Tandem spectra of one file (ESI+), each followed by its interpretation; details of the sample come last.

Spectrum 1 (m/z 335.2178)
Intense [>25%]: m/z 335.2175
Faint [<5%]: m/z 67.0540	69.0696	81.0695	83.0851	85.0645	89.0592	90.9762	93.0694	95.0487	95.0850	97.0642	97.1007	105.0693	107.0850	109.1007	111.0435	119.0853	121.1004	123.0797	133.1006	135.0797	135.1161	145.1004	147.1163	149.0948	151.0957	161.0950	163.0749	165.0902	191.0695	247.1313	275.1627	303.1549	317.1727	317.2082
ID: Composition C18H32NaO4+; not identified further. Another ion of the same compound would help confirm this. (p = 0.94). RT 526 s.
Peaks:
  67.0540 C5H7+
  69.0696 C5H9+
  81.0695 C6H9+
  83.0851 C6H11+
  85.0645 C5H9O+
  93.0694 C7H9+
  95.0487 C6H7O+
  95.0850 C7H11+
  97.0642 C6H9O+
  97.1007 C7H13+
  105.0693 C8H9+
  107.0850 C8H11+
  109.1007 C8H13+
  111.0435 C6H7O2+
  119.0853 C9H11+
  121.1004 C9H13+
  123.0797 C8H11O+
  133.1006 C10H13+
  135.0797 C9H11O+
  135.1161 C10H15+
  145.1004 C11H13+
  147.1163 C11H15+
  149.0948 C10H13O+
  151.0957 C6H15O4+
  161.0950 C11H13O+
  163.0749 C10H11O2+
  165.0902 C10H13O2+
  335.2175 precursor

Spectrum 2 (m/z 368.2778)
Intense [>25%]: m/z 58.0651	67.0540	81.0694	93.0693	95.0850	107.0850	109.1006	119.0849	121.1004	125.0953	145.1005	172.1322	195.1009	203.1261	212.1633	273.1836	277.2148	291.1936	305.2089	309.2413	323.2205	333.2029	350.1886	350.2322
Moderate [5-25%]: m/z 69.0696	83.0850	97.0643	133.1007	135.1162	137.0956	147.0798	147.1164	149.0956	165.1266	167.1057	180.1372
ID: Best ion formula, uncertain: C21H38NO4+. (p = 0.86). RT 531 s.
Peaks:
  67.0540 C5H7+
  69.0696 C5H9+
  81.0694 C6H9+
  83.0850 C6H11+
  93.0693 C7H9+
  95.0850 C7H11+
  97.0643 C6H9O+
  107.0850 C8H11+
  109.1006 C8H13+
  119.0849 C9H11+
  121.1004 C9H13+
  125.0953 C8H13O+
  133.1007 C10H13+
  135.1162 C10H15+
  137.0956 C9H13O+
  145.1005 C11H13+
  147.0798 C10H11O+
  147.1164 C11H15+
  149.0956 C10H13O+
  165.1266 C11H17O+
  167.1057 C10H15O2+
  172.1322 C9H18NO2+
  180.1372 C11H18NO+
  195.1009 C11H15O3+
  203.1261 C10H19O4+
  212.1633 C12H22NO2+
  273.1836 C18H25O2+ (loss of C3H13NO2)
  277.2148 C18H29O2+ (loss of C3H9NO2)
  291.1936 C18H27O3+ (loss of C3H11NO)
  305.2089 C19H29O3+ (loss of C2H9NO)
  309.2413 C19H33O3+ (loss of C2H5NO)
  323.2205 C19H31O4+ (loss of C2H7N)

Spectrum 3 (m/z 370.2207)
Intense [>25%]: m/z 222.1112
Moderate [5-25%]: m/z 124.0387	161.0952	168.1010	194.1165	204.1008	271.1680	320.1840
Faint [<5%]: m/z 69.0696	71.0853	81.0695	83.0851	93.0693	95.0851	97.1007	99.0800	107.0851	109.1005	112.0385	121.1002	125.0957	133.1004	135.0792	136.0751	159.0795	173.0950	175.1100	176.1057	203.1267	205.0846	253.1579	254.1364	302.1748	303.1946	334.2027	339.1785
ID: Best ion formula, uncertain: C19H32NO6+. (p = 0.82). RT 531 s.
Peaks:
  93.0693 C7H9+
  124.0387 C6H6NO2+
  161.0952 C11H13O+
  168.1010 C9H14NO2+
  173.0950 C12H13O+
  194.1165 C11H16NO2+
  222.1112 C12H16NO3+
  271.1680 C18H23O2+ (loss of CH9NO4)
  320.1840 C18H26NO4+ (loss of CH6O2)

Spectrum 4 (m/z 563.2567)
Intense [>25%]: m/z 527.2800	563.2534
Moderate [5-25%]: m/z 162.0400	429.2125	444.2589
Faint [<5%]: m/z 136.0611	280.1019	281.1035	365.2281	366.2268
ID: Candidate ion formulas, none certain: C23H40ClN6O8+ (score 0.08, explains 100%). Precursor loses HCl to 527.2800. Fragments with one fitting formula: 162.0400 C6H4N5O+. RT 532 s.

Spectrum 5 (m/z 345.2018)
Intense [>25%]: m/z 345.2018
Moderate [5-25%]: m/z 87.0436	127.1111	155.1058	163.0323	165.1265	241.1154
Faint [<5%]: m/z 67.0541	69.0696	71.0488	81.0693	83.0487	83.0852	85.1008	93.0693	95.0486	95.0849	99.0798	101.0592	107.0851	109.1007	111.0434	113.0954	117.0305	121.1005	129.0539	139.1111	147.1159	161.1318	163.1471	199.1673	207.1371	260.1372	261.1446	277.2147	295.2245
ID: Composition C19H30NaO4+; not identified further. Another ion of the same compound would help confirm this. (p = 0.96). RT 536 s.
Peaks:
  67.0541 C5H7+
  69.0696 C5H9+
  71.0488 C4H7O+
  81.0693 C6H9+
  83.0487 C5H7O+
  83.0852 C6H11+
  85.1008 C6H13+
  87.0436 C4H7O2+
  93.0693 C7H9+
  95.0486 C6H7O+
  95.0849 C7H11+
  99.0798 C6H11O+
  101.0592 C5H9O2+
  107.0851 C8H11+
  109.1007 C8H13+
  111.0434 C6H7O2+
  113.0954 C7H13O+
  117.0305 C6H6NaO+
  121.1005 C9H13+
  127.1111 C8H15O+
  129.0539 C6H9O3+
  139.1111 C9H15O+
  147.1159 C11H15+
  155.1058 C9H15O2+
  161.1318 C12H17+
  163.1471 C12H19+
  165.1265 C11H17O+
  199.1673 C12H23O2+
  207.1371 C13H19O2+
  260.1372 C14H21NaO3+•
  261.1446 C14H22NaO3+ (loss of C5H8O)
  277.2147 C18H29O2+ (loss of CHNaO2)
  345.2018 precursor

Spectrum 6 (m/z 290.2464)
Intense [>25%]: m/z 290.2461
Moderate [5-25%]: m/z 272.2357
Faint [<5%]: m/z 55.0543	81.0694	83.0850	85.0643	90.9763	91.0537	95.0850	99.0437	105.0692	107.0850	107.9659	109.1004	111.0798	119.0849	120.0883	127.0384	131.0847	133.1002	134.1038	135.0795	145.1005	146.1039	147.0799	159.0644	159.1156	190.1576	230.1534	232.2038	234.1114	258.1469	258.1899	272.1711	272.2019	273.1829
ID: Best ion formula, uncertain: C19H32NO+. (p = 0.86). RT 537 s.
Peaks:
  55.0543 C4H7+
  81.0694 C6H9+
  83.0850 C6H11+
  85.0643 C5H9O+
  91.0537 C7H7+
  95.0850 C7H11+
  105.0692 C8H9+
  107.0850 C8H11+
  109.1004 C8H13+
  111.0798 C7H11O+
  119.0849 C9H11+
  131.0847 C10H11+
  133.1002 C10H13+
  135.0795 C9H11O+
  145.1005 C11H13+
  147.0799 C10H11O+
  159.1156 C12H15+
  190.1576 C13H20N+
  232.2038 C16H26N+ (loss of C3H6O)
  272.2357 C19H30N+ (loss of H2O)
  290.2461 precursor

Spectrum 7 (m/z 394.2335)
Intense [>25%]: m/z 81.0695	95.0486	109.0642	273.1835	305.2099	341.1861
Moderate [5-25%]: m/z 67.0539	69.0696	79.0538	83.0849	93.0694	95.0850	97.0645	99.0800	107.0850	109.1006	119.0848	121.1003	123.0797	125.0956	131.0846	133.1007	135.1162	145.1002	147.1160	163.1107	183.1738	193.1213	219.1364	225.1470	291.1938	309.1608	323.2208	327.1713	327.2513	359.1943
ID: Best ion formula, uncertain: C19H37ClNO5+. (p = 0.82). RT 539 s.
Peaks:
  67.0539 C5H7+
  69.0696 C5H9+
  79.0538 C6H7+
  81.0695 C6H9+
  83.0849 C6H11+
  93.0694 C7H9+
  95.0486 C6H7O+
  95.0850 C7H11+
  97.0645 C6H9O+
  99.0800 C6H11O+
  107.0850 C8H11+
  109.0642 C7H9O+
  109.1006 C8H13+
  119.0848 C9H11+
  121.1003 C9H13+
  123.0797 C8H11O+
  125.0956 C8H13O+
  131.0846 C10H11+
  133.1007 C10H13+
  135.1162 C10H15+
  145.1002 C11H13+
  147.1160 C11H15+
  163.1107 C11H15O+
  183.1738 C12H23O+
  193.1213 C12H17O2+
  309.1608 C18H26ClO2+ (loss of CH11NO3)
  327.1713 C18H28ClO3+ (loss of CH9NO2)
  327.2513 C19H35O4+ (loss of H2ClNO)
  341.1861 C19H30ClO3+ (loss of 2 H2O + NH3)

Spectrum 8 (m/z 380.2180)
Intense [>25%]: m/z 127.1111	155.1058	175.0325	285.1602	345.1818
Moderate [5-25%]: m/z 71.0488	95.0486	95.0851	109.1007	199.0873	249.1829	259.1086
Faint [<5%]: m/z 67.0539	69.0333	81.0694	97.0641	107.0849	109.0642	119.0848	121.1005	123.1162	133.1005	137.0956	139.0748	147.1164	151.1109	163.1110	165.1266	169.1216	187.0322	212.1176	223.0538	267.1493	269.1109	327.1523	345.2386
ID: Precursor loses H2O + NH3 to 345.1818. Fragments with one fitting formula: 155.1058 C9H15O2+, 127.1111 C8H15O+, 109.1007 C8H13+, 95.0851 C7H11+, 95.0486 C6H7O+, 71.0488 C4H7O+. RT 541 s.

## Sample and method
Source given for the study: environmental samples
Method: laboratory 30
Material: algae extract
Extract: PPL solid-phase extraction
Project: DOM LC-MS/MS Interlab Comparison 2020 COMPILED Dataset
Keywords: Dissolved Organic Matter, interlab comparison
